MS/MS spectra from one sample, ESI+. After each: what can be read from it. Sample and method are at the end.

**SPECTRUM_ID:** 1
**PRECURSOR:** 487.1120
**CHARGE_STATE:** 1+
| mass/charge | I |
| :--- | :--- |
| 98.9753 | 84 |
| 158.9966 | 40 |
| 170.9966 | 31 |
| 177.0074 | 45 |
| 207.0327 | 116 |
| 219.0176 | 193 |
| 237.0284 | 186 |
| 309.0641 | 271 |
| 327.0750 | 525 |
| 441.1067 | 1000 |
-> Likely metal adduct ion. It comes off at 111 s.

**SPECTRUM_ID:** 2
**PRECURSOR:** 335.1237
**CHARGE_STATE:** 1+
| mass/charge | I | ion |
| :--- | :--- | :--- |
| 198.0925 | 52 | C13H12NO+ |
| 215.1183 | 91 | C13H15N2O+ |
| 229.0975 | 292 | C13H13N2O2+ |
| 243.1128 | 266 | C14H15N2O2+ |
| 245.0925 | 249 | C13H13N2O3+ |
| 257.0927 | 138 | C14H13N2O3+ |
| 259.1079 | 56 | C14H15N2O3+ |
| 271.1078 | 1000 | C15H15N2O3+ |
| 281.0924 | 140 | C16H13N2O3+ |
| 287.1022 | 261 | C15H15N2O4+ |
| 289.1180 | 65 | C15H17N2O4+ |
| 299.1024 | 251 | C16H15N2O4+ |
| 305.1133 | 62 | C15H17N2O5+ |
| 317.1136 | 143 | C16H17N2O5+ |
| 335.1221 | 73 | C16H19N2O6+ (precursor) |
-> C16H19N2O6+; most likely C16H18N2O6 as [M+H]+. No structure assigned. It comes off at 112 s.

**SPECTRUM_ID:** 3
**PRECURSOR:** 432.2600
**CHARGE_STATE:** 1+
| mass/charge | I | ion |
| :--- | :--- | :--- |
| 81.0703 | 50 | C6H9+ |
| 84.0811 | 60 |  |
| 85.0286 | 233 | C4H5O2+ |
| 86.0602 | 32 |  |
| 102.0916 | 49 |  |
| 109.0288 | 34 |  |
| 119.0848 | 61 | C9H11+ |
| 123.1169 | 466 | C9H15+ |
| 133.0289 | 59 | C8H5O2+ |
| 135.0447 | 35 |  |
| 145.0286 | 54 | C9H5O2+ |
| 147.1169 | 69 | C11H15+ |
| 163.0391 | 1000 | C9H7O3+ |
| 164.0426 | 700 |  |
| 189.1280 | 156 | C13H17O+ |
| 207.1385 | 344 | C13H19O2+ |
| 218.1025 | 597 | C9H16NO5+ |
| 269.0148 | 254 |  |
| 270.0173 | 244 |  |
-> Best ion formula, uncertain: C21H38NO8+. This scan alone may not settle the call. It comes off at 113 s.

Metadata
Sample origin: Cucumis melo
Acquired on: Q Exactive
Study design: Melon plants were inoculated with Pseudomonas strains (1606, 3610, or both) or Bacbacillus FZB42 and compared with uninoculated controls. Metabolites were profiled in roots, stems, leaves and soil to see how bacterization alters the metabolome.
Sample: treatment: Pseudomonas 1606 and 3610 together; material: leaf 4
Project: bacterized plants
Repository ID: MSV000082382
